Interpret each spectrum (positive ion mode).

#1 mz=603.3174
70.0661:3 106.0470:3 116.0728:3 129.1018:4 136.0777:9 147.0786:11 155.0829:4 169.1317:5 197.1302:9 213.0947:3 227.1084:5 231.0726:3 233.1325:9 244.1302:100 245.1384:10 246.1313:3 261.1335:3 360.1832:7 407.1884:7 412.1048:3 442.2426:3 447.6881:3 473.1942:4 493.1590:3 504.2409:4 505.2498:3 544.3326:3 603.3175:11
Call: Tentative composition C29H43N6O8+. This scan alone may not settle the call. Confidence 0.73. RT 122 s.
Peak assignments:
- 233.1325 C18H17+
- 244.1302 C10H18N3O4+
- 473.1942 C24H29N2O8+ (loss of C5H14N4)
- 603.3175 C29H43N6O8+ (precursor)
Candidates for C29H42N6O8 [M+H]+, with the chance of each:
- CC(C)C(N)C(=O)N1CCCC1C(=O)NC(Cc1ccc(O)cc1)C(=O)N1CCCC1C(=O)NC(CCC(N)=O)C(=O)O, p=0.24
- none of these, p=0.76

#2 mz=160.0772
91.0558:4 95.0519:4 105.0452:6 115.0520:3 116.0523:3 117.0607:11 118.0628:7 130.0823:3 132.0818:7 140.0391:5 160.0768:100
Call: C10H10NO+; most likely C10H9NO as [M+H]+. No structure assigned. RT 124 s.

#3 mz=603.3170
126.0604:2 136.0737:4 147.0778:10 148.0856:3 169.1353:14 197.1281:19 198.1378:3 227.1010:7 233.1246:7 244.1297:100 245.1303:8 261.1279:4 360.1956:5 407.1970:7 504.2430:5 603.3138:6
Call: Likely CC(C)C(N)C(=O)N1CCCC1C(=O)NC(Cc1ccc(O)cc1)C(=O)N1CCCC1C(=O)NC(CCC(N)=O)C(=O)O or a close isomer (C29H42N6O8, [M+H]+). Likely class: Polypeptides. Confidence 0.76. RT 124 s.
Peak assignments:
- 147.0778 C5H11N2O3+
- 169.1353 C9H17N2O+
- 197.1281 C10H17N2O2+
- 233.1246 C8H17N4O4+
- 244.1297 C10H18N3O4+
- 504.2430 C24H34N5O7+ (loss of C5H9NO)
- 603.3138 C29H43N6O8+ (precursor)
Candidates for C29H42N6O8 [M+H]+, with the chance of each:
- CC(C)C(N)C(=O)N1CCCC1C(=O)NC(Cc1ccc(O)cc1)C(=O)N1CCCC1C(=O)NC(CCC(N)=O)C(=O)O, p=0.76
- none of these, p=0.24

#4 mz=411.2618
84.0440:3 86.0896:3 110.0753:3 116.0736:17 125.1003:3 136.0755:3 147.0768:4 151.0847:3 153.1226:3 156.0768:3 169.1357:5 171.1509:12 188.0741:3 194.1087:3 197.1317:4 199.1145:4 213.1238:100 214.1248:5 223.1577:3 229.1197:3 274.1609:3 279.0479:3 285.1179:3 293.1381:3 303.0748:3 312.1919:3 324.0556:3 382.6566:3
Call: Likely CC(C)C(N)C(=O)NC(C(=O)N1CCCC1C(=O)N1CCCC1C(=O)O)C(C)C or a close isomer (C20H34N4O5, [M+H]+). Likely class: Polypeptides. Confidence 0.72. RT 124 s.
Peak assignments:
- 147.0768 C5H11N2O3+
- 171.1509 C9H19N2O+
- 213.1238 C10H17N2O3+ (loss of C10H18N2O2)
Candidates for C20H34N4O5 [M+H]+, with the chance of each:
- CC(C)C(N)C(=O)NC(C(=O)N1CCCC1C(=O)N1CCCC1C(=O)O)C(C)C, p=0.72
- none of these, p=0.28

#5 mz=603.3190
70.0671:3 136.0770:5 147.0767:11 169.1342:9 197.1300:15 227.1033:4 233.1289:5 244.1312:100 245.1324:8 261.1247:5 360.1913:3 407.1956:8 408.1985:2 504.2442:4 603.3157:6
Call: Likely CC(C)C(N)C(=O)N1CCCC1C(=O)NC(Cc1ccc(O)cc1)C(=O)N1CCCC1C(=O)NC(CCC(N)=O)C(=O)O or a close isomer (C29H42N6O8, [M+H]+). Likely class: Polypeptides. Confidence 0.79. RT 126 s.
Peak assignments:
- 136.0770 C8H10NO+
- 147.0767 C5H11N2O3+
- 169.1342 C9H17N2O+
- 197.1300 C10H17N2O2+
- 233.1289 C13H17N2O2+
- 603.3157 C29H43N6O8+ (precursor)
Candidates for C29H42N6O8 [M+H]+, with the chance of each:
- CC(C)C(N)C(=O)N1CCCC1C(=O)NC(Cc1ccc(O)cc1)C(=O)N1CCCC1C(=O)NC(CCC(N)=O)C(=O)O, p=0.79
- none of these, p=0.21

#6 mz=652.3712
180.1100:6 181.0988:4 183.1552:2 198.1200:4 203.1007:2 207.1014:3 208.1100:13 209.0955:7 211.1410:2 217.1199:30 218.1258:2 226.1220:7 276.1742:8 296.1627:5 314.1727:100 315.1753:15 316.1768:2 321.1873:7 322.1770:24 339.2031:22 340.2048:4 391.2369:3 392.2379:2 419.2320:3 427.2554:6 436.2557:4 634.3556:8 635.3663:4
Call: C30H50N7O9+; most likely C30H49N7O9 as [M+H]+. No structure assigned. Likely class: Polypeptides. Confidence 0.90. RT 126 s.
Peak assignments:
- 209.0955 C15H13O+
- 226.1220 C15H16NO+
- 276.1742 C20H22N+
- 634.3556 C30H48N7O8+ (loss of H2O)
Candidates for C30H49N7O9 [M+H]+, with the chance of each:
- CC(C)CC(NC(=O)C1CCCN1C(=O)C(N)CCC(N)=O)C(=O)N1CCCC1C(=O)N1CCCC1C(=O)NC(C(=O)O)C(C)O (in silico), p=0.13
- none of these, p=0.87

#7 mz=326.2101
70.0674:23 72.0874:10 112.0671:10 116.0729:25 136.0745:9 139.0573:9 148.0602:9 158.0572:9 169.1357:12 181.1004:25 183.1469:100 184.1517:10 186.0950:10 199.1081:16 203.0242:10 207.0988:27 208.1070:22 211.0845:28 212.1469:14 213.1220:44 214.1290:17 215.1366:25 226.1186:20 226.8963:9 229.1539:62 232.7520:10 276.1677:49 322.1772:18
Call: C16H28N3O4+; most likely C16H27N3O4 as [M+H]+. No structure assigned. This scan alone may not settle the call. Confidence 0.71. RT 126 s.
Peak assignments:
- 136.0745 C8H10NO+ (loss of C8H18N2O3)
- 148.0602 C5H10NO4+ (loss of C11H18N2)
- 181.1004 C14H13+ (loss of C2H15N3O4)
- 199.1081 C9H15N2O3+ (loss of C7H13NO)
- 208.1070 C10H14N3O2+ (loss of C6H14O2)
- 213.1220 C10H17N2O3+ (loss of C6H11NO)
- 215.1366 C10H19N2O3+ (loss of C6H9NO)
- 226.1186 C10H16N3O3+ (loss of C6H12O)
- 229.1539 C11H21N2O3+ (loss of C5H7NO)
- 276.1677 C15H22N3O2+ (loss of CH6O2)
Candidates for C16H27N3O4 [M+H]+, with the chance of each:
- Ile-Pro-Pro, CCC(C)C(N)C(=O)N1CCCC1C(=O)N1CCCC1C(=O)O, p=0.22
- Leu-Pro-Pro, CC(C)CC(N)C(=O)N1CCCC1C(=O)N1CCCC1C(=O)O, p=0.18
- Pro-Ile-Pro, CCC(C)C(NC(=O)C1CCCN1)C(=O)N1CCCC1C(=O)O, p=0.05
- Pro-Leu-Pro, CC(C)CC(NC(=O)C1CCCN1)C(=O)N1CCCC1C(=O)O, p=0.04
- none of these, p=0.51

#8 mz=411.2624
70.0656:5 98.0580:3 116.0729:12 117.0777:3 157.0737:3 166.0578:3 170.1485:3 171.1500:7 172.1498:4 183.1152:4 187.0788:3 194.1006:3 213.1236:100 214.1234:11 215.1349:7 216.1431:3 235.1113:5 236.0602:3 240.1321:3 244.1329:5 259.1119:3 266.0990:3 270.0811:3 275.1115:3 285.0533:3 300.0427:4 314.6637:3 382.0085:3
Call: Tentative composition C20H35N4O5+. Confidence 0.65. RT 126 s.
Peak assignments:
- 70.0656 C4H8N+
- 171.1500 C9H19N2O+
- 213.1236 C10H17N2O3+ (loss of C10H18N2O2)
- 214.1234 C14H16NO+ (loss of C6H19N3O4)
- 235.1113 C17H15O+ (loss of C3H20N4O4)
Candidates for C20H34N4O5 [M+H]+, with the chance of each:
- CC(C)C(N)C(=O)NC(C(=O)N1CCCC1C(=O)N1CCCC1C(=O)O)C(C)C, p=0.48
- none of these, p=0.52

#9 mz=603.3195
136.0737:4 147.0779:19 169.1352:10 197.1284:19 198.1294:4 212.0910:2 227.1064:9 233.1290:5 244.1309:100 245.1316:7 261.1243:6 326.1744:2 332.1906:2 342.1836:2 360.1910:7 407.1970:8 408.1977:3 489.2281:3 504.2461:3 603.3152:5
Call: Likely CC(C)C(N)C(=O)N1CCCC1C(=O)NC(Cc1ccc(O)cc1)C(=O)N1CCCC1C(=O)NC(CCC(N)=O)C(=O)O or a close isomer (C29H42N6O8, [M+H]+). Likely class: Polypeptides. Confidence 0.77. RT 128 s.
Peak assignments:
- 147.0779 C5H11N2O3+
- 169.1352 C9H17N2O+
- 197.1284 C10H17N2O2+
- 233.1290 C13H17N2O2+
- 603.3152 C29H43N6O8+ (precursor)
Candidates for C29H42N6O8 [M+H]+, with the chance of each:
- CC(C)C(N)C(=O)N1CCCC1C(=O)NC(Cc1ccc(O)cc1)C(=O)N1CCCC1C(=O)NC(CCC(N)=O)C(=O)O, p=0.77
- none of these, p=0.23

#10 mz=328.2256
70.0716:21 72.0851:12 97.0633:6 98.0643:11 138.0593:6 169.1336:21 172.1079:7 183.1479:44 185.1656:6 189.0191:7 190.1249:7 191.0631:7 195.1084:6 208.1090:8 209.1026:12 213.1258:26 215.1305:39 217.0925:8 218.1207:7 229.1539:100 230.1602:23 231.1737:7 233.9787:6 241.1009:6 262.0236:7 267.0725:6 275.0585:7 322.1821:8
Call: Tentative composition C16H30N3O4+. This scan alone may not settle the call. Confidence 0.83. RT 128 s.
Peak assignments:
- 169.1336 C9H17N2O+ (loss of C7H13NO3)
- 172.1079 C7H14N3O2+ (loss of C9H16O2)
- 183.1479 C10H19N2O+ (loss of C6H11NO3)
- 185.1656 C10H21N2O+ (loss of C6H9NO3)
- 229.1539 C11H21N2O3+ (loss of C5H9NO)
Candidates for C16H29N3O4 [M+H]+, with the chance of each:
- Ile-Pro-Val, CCC(C)C(N)C(=O)N1CCCC1C(=O)NC(C(=O)O)C(C)C, p=0.16
- CCC(C)C(NC(=O)C1CCCN1C(=O)C(N)C(C)C)C(=O)O, p=0.07
- Diprotin B, CC(C)CC(NC(=O)C1CCCN1C(=O)C(N)C(C)C)C(=O)O, p=0.04
- none of these, p=0.73

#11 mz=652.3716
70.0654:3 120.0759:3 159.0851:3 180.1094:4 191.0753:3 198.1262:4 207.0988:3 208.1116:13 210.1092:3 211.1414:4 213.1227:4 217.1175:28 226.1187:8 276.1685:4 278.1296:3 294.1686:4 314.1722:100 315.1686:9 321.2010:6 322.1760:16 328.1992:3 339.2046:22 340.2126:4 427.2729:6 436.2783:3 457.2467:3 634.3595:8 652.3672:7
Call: C30H50N7O9+; most likely C30H49N7O9 as [M+H]+. No structure assigned. Likely class: Polypeptides. This scan alone may not settle the call. Confidence 0.84. RT 128 s.
Peak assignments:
- 208.1116 C15H14N+
- 213.1227 C10H17N2O3+
- 226.1187 C10H16N3O3+
- 634.3595 C30H48N7O8+ (loss of H2O)
- 652.3672 C30H50N7O9+ (precursor)
Candidates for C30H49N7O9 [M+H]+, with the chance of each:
- CC(C)CC(NC(=O)C1CCCN1C(=O)C(N)CCC(N)=O)C(=O)N1CCCC1C(=O)N1CCCC1C(=O)NC(C(=O)O)C(C)O (in silico), p=0.11
- none of these, p=0.89

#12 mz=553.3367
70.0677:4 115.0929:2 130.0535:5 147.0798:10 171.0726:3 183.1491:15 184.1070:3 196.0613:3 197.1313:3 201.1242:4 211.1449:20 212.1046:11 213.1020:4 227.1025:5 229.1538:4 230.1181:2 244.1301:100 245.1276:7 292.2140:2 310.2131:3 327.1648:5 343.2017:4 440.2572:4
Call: [M+H]+ of C26H44N6O7; a weak lead is CC(C)CC(N)C(=O)N1CCCC1C(=O)NC(C(=O)N1CCCC1C(=O)NC(CCC(N)=O)C(=O)O)C(C)C or something close to it. Confidence 0.51. RT 128 s.
Peak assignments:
- 147.0798 C10H11O+
- 183.1491 C10H19N2O+
- 201.1242 C9H17N2O3+
- 211.1449 C11H19N2O2+
- 244.1301 C10H18N3O4+
- 245.1276 C14H17N2O2+
- 440.2572 C25H34N3O4+ (loss of CH11N3O3)
Candidates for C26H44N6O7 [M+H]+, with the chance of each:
- CC(C)CC(N)C(=O)N1CCCC1C(=O)NC(C(=O)N1CCCC1C(=O)NC(CCC(N)=O)C(=O)O)C(C)C, p=0.51
- CCC(C)C(N)C(=O)N1CCCC1C(=O)NC(C(=O)N1CCCC1C(=O)NC(CCC(N)=O)C(=O)O)C(C)C (in silico), p=0.07
- none of these, p=0.42

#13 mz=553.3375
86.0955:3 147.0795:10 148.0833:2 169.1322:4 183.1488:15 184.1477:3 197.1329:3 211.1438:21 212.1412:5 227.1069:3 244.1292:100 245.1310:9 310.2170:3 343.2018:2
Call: [M+H]+ of C26H44N6O7; a weak lead is CC(C)CC(N)C(=O)N1CCCC1C(=O)NC(C(=O)N1CCCC1C(=O)NC(CCC(N)=O)C(=O)O)C(C)C or something close to it. Confidence 0.54. RT 130 s.
Peak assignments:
- 147.0795 C10H11O+
- 183.1488 C10H19N2O+
- 211.1438 C11H19N2O2+
- 244.1292 C10H18N3O4+
Candidates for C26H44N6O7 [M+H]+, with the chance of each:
- CC(C)CC(N)C(=O)N1CCCC1C(=O)NC(C(=O)N1CCCC1C(=O)NC(CCC(N)=O)C(=O)O)C(C)C, p=0.54
- CCC(C)C(N)C(=O)N1CCCC1C(=O)NC(C(=O)N1CCCC1C(=O)NC(CCC(N)=O)C(=O)O)C(C)C (in silico), p=0.07
- none of these, p=0.39

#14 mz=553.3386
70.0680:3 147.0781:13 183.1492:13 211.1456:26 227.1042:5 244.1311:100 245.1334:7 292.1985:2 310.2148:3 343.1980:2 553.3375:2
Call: [M+H]+ of C26H44N6O7; a weak lead is CC(C)CC(N)C(=O)N1CCCC1C(=O)NC(C(=O)N1CCCC1C(=O)NC(CCC(N)=O)C(=O)O)C(C)C or something close to it. Confidence 0.54. RT 132 s.
Peak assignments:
- 147.0781 C5H11N2O3+
- 183.1492 C10H19N2O+
- 553.3375 C26H45N6O7+ (precursor)
Candidates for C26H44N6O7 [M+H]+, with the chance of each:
- CC(C)CC(N)C(=O)N1CCCC1C(=O)NC(C(=O)N1CCCC1C(=O)NC(CCC(N)=O)C(=O)O)C(C)C, p=0.54
- CCC(C)C(N)C(=O)N1CCCC1C(=O)NC(C(=O)N1CCCC1C(=O)NC(CCC(N)=O)C(=O)O)C(C)C (in silico), p=0.07
- none of these, p=0.39

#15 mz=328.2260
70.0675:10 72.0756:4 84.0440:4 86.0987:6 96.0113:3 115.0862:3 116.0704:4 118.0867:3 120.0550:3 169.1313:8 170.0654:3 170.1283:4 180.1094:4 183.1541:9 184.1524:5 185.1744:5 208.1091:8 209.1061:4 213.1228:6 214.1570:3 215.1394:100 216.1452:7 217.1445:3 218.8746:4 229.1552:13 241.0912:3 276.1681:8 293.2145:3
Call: Tentative composition C16H30N3O4+. Confidence 0.58. RT 132 s.
Peak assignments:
- 84.0440 C4H6NO+
- 213.1228 C10H17N2O3+ (loss of C6H13NO)
- 215.1394 C10H19N2O3+ (loss of C6H11NO)
- 229.1552 C11H21N2O3+ (loss of C5H9NO)
- 276.1681 C15H22N3O2+ (loss of CH8O2)
Candidates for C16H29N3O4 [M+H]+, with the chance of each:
- Ile-Pro-Val, CCC(C)C(N)C(=O)N1CCCC1C(=O)NC(C(=O)O)C(C)C, p=0.38
- none of these, p=0.62

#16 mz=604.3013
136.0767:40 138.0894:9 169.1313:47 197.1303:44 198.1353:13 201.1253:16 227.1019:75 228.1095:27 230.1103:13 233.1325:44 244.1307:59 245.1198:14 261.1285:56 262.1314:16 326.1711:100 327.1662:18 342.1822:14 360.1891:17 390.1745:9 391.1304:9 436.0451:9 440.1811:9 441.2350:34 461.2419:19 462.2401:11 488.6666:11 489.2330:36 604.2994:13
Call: [M+H]+ of C29H41N5O9; a weak lead is beta-casochemotide-1, CC(C)C(NC(=O)C1CCCN1C(=O)C(N)Cc1ccc(O)cc1)C(=O)NC(CCC(=O)O)C(=O)N1CCCC1C(=O)O or something close to it. Likely class: Polypeptides. This scan alone may not settle the call. Confidence 0.51. RT 133 s.
Peak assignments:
- 136.0767 C8H10NO+
- 227.1019 C10H15N2O4+
- 233.1325 C18H17+
- 261.1285 C19H17O+
- 342.1822 C19H24N3O3+
- 489.2330 C24H33N4O7+ (loss of C5H9NO2)
- 604.2994 C29H42N5O9+ (precursor)
Candidates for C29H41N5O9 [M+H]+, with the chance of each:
- beta-casochemotide-1, CC(C)C(NC(=O)C1CCCN1C(=O)C(N)Cc1ccc(O)cc1)C(=O)NC(CCC(=O)O)C(=O)N1CCCC1C(=O)O, p=0.37
- none of these, p=0.63

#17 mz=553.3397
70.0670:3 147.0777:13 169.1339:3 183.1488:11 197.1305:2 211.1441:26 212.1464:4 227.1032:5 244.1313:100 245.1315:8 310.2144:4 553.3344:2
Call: [M+H]+ of C26H44N6O7; a weak lead is CC(C)CC(N)C(=O)N1CCCC1C(=O)NC(C(=O)N1CCCC1C(=O)NC(CCC(N)=O)C(=O)O)C(C)C or something close to it. Confidence 0.54. RT 134 s.
Peak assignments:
- 147.0777 C5H11N2O3+
- 183.1488 C10H19N2O+
- 211.1441 C11H19N2O2+
- 245.1315 C19H17+
- 553.3344 C26H45N6O7+ (precursor)
Candidates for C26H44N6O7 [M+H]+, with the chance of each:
- CC(C)CC(N)C(=O)N1CCCC1C(=O)NC(C(=O)N1CCCC1C(=O)NC(CCC(N)=O)C(=O)O)C(C)C, p=0.54
- CCC(C)C(N)C(=O)N1CCCC1C(=O)NC(C(=O)N1CCCC1C(=O)NC(CCC(N)=O)C(=O)O)C(C)C (in silico), p=0.07
- none of these, p=0.39

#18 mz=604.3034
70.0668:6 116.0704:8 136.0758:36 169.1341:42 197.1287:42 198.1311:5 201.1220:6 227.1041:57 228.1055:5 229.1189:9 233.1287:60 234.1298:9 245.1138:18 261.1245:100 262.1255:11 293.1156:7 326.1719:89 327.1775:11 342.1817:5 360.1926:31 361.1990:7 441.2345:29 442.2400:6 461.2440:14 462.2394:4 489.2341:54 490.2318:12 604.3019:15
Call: Likely beta-casochemotide-1, CC(C)C(NC(=O)C1CCCN1C(=O)C(N)Cc1ccc(O)cc1)C(=O)NC(CCC(=O)O)C(=O)N1CCCC1C(=O)O or a close isomer (C29H41N5O9, [M+H]+). Confidence 0.74. RT 136 s.
Peak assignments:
- 70.0668 C4H8N+
- 116.0704 C5H10NO2+
- 136.0758 C8H10NO+
- 169.1341 C9H17N2O+
- 197.1287 C10H17N2O2+
- 229.1189 C10H17N2O4+
- 233.1287 C13H17N2O2+
- 245.1138 C10H17N2O5+
- 342.1817 C19H24N3O3+
- 489.2341 C24H33N4O7+ (loss of C5H9NO2)
- 604.3019 C29H42N5O9+ (precursor)
Candidates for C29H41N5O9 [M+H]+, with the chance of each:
- beta-casochemotide-1, CC(C)C(NC(=O)C1CCCN1C(=O)C(N)Cc1ccc(O)cc1)C(=O)NC(CCC(=O)O)C(=O)N1CCCC1C(=O)O, p=0.74
- none of these, p=0.26

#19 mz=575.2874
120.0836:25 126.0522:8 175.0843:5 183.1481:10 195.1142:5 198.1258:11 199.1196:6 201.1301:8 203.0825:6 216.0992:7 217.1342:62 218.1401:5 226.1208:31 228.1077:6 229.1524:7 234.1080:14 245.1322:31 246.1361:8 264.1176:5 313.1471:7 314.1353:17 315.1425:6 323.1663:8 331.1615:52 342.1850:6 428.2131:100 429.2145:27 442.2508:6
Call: [M+H]+ of C27H38N6O8; a weak lead is NC(=O)CCC(NC(=O)C1CCCN1C(=O)C1CCCN1C(=O)C(N)Cc1ccccc1)C(=O)NC(CO)C(=O)O or something close to it. Likely class: Polypeptides. This scan alone may not settle the call. Confidence 0.61. RT 136 s.
Peak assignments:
- 183.1481 C10H19N2O+
- 195.1142 C10H15N2O2+
- 199.1196 C8H15N4O2+
- 203.0825 C11H11N2O2+
- 217.1342 C13H17N2O+
- 229.1524 C11H21N2O3+
- 234.1080 C8H16N3O5+
- 245.1322 C19H17+
- 264.1176 C9H18N3O6+
- 442.2508 C21H36N3O7+ (loss of C6H3N3O)
Candidates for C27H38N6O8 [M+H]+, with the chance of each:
- NC(=O)CCC(NC(=O)C1CCCN1C(=O)C1CCCN1C(=O)C(N)Cc1ccccc1)C(=O)NC(CO)C(=O)O, p=0.61
- none of these, p=0.39

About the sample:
Species: Pseudomonas aeruginosa
Acquired on: microTOF LC
This injection: extract: ethyl acetate/methanol; genotype: transposon insertion mutant from library; strain: PA14
Data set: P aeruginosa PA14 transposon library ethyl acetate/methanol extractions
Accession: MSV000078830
